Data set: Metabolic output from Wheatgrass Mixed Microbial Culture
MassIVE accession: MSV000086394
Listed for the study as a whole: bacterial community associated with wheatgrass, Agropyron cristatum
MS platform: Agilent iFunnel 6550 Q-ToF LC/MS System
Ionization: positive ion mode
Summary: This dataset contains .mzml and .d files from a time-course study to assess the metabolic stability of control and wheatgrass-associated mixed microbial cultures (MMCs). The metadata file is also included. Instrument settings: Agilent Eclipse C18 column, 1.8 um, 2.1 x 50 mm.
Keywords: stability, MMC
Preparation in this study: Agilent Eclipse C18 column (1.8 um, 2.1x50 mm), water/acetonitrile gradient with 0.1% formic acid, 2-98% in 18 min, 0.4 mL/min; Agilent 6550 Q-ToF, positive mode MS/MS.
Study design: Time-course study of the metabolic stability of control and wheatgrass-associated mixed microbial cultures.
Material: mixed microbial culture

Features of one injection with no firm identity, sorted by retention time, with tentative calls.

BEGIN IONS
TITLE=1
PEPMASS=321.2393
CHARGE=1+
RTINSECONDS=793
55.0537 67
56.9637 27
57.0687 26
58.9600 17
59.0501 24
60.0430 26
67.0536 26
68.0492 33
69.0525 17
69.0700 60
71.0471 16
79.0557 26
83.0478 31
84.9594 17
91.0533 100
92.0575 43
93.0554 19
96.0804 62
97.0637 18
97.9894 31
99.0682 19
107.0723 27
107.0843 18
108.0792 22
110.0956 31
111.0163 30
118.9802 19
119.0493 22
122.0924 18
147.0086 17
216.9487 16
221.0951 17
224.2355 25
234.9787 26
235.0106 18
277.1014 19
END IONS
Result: Small ions: 110.0956 C7H12N+, 96.0804 C6H10N+, 91.0533 C7H7+, 69.0700 C5H9+, 68.0492 C4H6N+, 67.0536 C5H7+, 55.0537 C4H7+. Formula: undetermined. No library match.

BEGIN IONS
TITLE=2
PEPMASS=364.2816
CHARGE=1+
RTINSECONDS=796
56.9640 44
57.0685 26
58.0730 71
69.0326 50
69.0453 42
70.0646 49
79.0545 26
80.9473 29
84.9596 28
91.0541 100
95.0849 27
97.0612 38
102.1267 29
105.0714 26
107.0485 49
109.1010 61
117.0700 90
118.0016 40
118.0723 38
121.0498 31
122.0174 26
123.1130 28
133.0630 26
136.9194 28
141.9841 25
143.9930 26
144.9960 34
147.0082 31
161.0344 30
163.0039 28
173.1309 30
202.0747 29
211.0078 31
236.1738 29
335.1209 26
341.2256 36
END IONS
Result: Small ions: 117.0700 C9H9+, 109.1010 C8H13+, 95.0849 C7H11+, 91.0541 C7H7+, 79.0545 C6H7+, 70.0646 C4H8N+, 69.0453 C3H5N2+. Formula: undetermined. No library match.

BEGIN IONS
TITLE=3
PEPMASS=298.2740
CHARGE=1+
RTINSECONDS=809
53.0379 6 C4H5+
55.0538 42 C4H7+
56.0566 4
56.9637 6
57.0335 19 C3H5O+
57.0698 19 C4H9+
60.0443 100 C2H6NO+
60.0792 3
60.9576 3
65.0398 3
67.0538 18 C5H7+
68.0586 2
69.0703 14 C5H9+
71.9525 3
74.0474 3
79.0534 3
81.0699 14 C6H9+
83.0870 2
84.0432 2
84.9597 2
91.0534 4
95.0844 10 C7H11+
105.0701 4
115.0538 4
121.0630 2
131.0854 3
159.0489 2
267.1436 2
END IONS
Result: C18H36NO2+; most likely C18H35NO2 as [M+H]+. No structure assigned.

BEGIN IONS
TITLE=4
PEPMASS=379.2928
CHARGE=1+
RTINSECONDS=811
55.0532 5 C4H7+
56.9646 18
57.0693 20 C4H9+
66.0312 5 C2H5NNa+
67.0531 9
69.0700 5 C5H9+
70.0652 100 C4H8N+
71.0844 6
72.0881 8
73.0293 9 C3H5O2+
73.0444 5
83.0852 9 C6H11+
91.0564 11
95.0334 8
95.0848 11 C7H11+
101.9494 7
102.1276 13 C6H16N+
105.0035 6
105.0328 5 C7H5O+
105.0686 10
109.0509 10
110.0189 5
115.0545 5 C9H7+
117.0694 4 C9H9+
122.0577 6 C5H9NNaO+
123.0618 6
124.9899 4
137.0728 6
141.0704 4 C11H9+
157.1004 5 C12H13+
165.0580 4
206.1194 5
222.9719 7
252.0461 5
267.1906 4
287.1881 4
END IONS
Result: C20H40N2NaO3+; most likely C20H40N2O3 as [M+Na]+. No structure assigned. Another ion of the same compound would help confirm this.

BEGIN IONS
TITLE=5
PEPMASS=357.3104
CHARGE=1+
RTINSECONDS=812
55.0551 3
56.9637 2
57.0695 28 C4H9+
58.0731 3
59.0600 2
69.0703 7 C5H9+
70.0651 100 C4H8N+
71.0682 11
71.0860 5 C5H11+
75.0611 2
84.9596 2
85.1013 5 C6H13+
95.0844 4 C7H11+
117.0697 2
207.1115 3
328.1198 2
END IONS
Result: C20H41N2O3+; most likely C20H40N2O3 as [M+H]+. No structure assigned.

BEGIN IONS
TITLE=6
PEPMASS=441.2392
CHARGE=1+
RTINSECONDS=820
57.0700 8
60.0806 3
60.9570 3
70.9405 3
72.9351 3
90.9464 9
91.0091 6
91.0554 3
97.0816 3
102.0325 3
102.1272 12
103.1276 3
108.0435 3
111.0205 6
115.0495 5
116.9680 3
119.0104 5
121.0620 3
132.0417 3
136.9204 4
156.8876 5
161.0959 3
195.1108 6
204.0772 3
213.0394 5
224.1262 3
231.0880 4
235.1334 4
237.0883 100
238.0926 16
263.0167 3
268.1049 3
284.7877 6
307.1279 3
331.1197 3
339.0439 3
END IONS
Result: Small ions: 102.1272 C6H16N+, 57.0700 C4H9+. Formula: undetermined. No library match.

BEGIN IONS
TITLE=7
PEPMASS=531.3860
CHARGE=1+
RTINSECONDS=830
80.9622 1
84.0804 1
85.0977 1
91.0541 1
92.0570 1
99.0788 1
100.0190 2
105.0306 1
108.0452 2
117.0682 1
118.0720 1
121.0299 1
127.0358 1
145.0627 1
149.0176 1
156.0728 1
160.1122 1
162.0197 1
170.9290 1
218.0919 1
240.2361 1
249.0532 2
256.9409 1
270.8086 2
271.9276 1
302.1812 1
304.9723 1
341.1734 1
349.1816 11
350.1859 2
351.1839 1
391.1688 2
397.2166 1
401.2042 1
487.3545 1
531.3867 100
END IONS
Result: Small ions: 160.1122 C11H14N+, 91.0541 C7H7+, 84.0804 C5H10N+. Formula: undetermined. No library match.

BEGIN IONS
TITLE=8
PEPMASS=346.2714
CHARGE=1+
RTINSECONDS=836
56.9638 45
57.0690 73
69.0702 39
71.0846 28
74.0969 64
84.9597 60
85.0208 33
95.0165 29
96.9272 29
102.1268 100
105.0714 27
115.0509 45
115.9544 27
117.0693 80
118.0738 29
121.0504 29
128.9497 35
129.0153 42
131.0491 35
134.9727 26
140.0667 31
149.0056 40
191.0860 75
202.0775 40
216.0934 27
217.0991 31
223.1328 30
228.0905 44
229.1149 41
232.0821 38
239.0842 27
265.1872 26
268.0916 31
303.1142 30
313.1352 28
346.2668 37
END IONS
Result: Ion formula C20H37NNaO2+; adduct and structure open. Another ion of the same compound would help confirm this. Some main peaks are unassigned, so the spectrum may be mixed.

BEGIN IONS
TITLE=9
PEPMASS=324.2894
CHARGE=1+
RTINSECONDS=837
55.0175 29 C3H3O+
55.0540 44 C4H7+
56.0122 4
56.9637 18
57.0326 7 C3H5O+
57.0695 7 C4H9+
58.0734 5
60.0444 100 C2H6NO+
61.0470 5
67.0538 18 C5H7+
69.0690 14 C5H9+
71.0872 5
72.0442 50 C3H6NO+
75.0253 17
77.0383 13 C6H5+
79.0540 14 C6H7+
81.0691 14 C6H9+
83.0484 12 C5H7O+
84.9599 5
84.9953 7
91.0540 10 C7H7+
97.0664 15
100.0748 5 C5H10NO+
101.0341 8
106.0409 4
111.0185 5
123.0080 5
137.0029 4
168.9977 8
226.0775 6
238.2510 4
239.0811 4
253.0970 5
278.1909 5
309.1427 4
310.1633 4
END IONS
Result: C20H38NO2+; most likely C20H37NO2 as [M+H]+. No structure assigned.

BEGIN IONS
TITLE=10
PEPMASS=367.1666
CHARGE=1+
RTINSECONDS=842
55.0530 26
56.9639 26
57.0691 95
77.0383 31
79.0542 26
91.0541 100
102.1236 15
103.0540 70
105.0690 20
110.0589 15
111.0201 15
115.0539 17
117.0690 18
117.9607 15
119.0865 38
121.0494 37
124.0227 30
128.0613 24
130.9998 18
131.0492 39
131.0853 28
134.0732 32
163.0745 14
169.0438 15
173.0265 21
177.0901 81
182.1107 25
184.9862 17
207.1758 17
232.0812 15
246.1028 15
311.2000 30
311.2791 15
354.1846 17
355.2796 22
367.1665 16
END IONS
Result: Small ions: 131.0853 C10H11+, 121.0494 C4H9O4+, 117.0690 C9H9+, 115.0539 C9H7+, 105.0690 C8H9+, 103.0540 C8H7+, 91.0541 C7H7+, 79.0542 C6H7+, 77.0383 C6H5+, 57.0691 C4H9+. Formula: undetermined. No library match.

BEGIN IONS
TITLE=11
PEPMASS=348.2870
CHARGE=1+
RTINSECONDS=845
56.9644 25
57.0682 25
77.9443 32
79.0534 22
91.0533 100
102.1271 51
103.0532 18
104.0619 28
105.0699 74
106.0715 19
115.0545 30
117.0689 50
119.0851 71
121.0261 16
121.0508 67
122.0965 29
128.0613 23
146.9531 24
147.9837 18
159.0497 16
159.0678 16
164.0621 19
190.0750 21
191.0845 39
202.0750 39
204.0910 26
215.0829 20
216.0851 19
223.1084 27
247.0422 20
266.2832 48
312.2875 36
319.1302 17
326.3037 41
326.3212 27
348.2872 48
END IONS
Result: Ion formula C20H39NNaO2+; adduct and structure open. Another ion of the same compound would help confirm this.

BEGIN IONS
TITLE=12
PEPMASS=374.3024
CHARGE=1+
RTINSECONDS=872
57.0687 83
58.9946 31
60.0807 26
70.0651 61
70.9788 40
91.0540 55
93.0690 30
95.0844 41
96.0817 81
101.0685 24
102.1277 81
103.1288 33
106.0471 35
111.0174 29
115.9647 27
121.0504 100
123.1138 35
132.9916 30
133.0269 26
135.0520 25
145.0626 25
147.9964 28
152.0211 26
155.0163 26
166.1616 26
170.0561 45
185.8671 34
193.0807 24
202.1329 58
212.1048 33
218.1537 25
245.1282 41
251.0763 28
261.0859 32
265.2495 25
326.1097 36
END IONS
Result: Ion formula C22H41NNaO2+; adduct and structure open. Another ion of the same compound would help confirm this.

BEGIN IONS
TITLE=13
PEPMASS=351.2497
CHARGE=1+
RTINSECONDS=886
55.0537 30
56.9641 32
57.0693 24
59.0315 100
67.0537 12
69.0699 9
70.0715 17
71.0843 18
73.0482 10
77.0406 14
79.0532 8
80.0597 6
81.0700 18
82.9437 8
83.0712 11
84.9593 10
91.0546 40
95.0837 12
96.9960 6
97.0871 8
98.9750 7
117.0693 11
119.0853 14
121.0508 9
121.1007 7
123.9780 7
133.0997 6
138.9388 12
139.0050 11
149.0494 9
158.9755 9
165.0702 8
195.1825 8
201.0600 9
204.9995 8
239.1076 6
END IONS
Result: Small ions: 121.1007 C9H13+, 121.0508 C5H5N4+, 119.0853 C9H11+, 117.0693 C9H9+, 91.0546 C7H7+, 81.0700 C6H9+, 69.0699 C5H9+, 67.0537 C5H7+, 57.0693 C4H9+, 55.0537 C4H7+. Formula: undetermined. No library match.

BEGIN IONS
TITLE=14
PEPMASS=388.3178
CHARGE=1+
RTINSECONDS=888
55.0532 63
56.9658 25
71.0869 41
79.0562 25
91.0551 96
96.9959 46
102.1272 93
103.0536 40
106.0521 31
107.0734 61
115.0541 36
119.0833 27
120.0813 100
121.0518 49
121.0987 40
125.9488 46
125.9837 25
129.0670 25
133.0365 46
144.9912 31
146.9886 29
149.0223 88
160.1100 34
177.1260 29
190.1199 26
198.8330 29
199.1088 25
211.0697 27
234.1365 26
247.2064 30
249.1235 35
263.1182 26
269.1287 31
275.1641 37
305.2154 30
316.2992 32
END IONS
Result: Small ions: 120.0813 C8H10N+, 115.0541 C9H7+, 103.0536 C8H7+, 102.1272 C6H16N+. Formula: undetermined. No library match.

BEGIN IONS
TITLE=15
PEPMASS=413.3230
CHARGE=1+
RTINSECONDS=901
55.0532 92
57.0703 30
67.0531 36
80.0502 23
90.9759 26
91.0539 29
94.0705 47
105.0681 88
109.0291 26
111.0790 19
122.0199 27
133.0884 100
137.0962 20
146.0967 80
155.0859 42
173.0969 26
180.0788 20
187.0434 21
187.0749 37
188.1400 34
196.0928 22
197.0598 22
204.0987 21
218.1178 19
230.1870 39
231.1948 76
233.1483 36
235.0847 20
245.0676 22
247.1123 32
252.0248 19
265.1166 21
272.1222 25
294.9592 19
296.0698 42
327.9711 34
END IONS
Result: Small ions: 155.0859 C12H11+, 146.0967 C10H12N+, 137.0962 C9H13O+, 91.0539 C7H7+, 57.0703 C4H9+. Formula: undetermined. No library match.
